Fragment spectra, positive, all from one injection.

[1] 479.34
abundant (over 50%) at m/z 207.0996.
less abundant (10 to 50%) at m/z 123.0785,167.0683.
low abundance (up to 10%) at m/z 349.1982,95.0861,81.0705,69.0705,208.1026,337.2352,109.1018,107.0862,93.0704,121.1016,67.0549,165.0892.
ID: Fragments with one fitting formula: 95.0861 C7H11+, 81.0705 C6H9+, 69.0705 C5H9+. Elutes at 433 s.

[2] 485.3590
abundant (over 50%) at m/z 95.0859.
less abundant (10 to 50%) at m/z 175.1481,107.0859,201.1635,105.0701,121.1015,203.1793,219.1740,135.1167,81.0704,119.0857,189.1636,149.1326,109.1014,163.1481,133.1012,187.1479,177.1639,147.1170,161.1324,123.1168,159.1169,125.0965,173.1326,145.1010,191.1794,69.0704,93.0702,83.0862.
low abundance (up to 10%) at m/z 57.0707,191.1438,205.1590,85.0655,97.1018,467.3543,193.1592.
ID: Fragments with one fitting formula: 107.0859 C8H11+, 105.0701 C8H9+, 95.0859 C7H11+. Elutes at 481 s.

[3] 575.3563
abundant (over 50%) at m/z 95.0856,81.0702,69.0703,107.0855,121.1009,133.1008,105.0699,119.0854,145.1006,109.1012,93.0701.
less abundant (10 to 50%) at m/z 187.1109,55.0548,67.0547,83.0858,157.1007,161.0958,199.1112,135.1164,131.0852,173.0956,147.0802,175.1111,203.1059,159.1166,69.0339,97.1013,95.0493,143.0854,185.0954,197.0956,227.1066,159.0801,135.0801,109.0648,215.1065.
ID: Fragments with one fitting formula: 95.0856 C7H11+, 81.0702 C6H9+, 69.0703 C5H9+. Elutes at 459 s.

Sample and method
Species: Euphorbiaceae
Acquired on: Q-Exactive Plus
Preparation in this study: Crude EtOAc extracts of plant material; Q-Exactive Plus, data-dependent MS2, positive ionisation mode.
Method: Q-Exactive Plus, ddMS2, positive mode
Setting: New Caledonia
Material: plant crude extract
Extract: ethyl acetate
Study: New Caledonian Euphorbiaceae part1
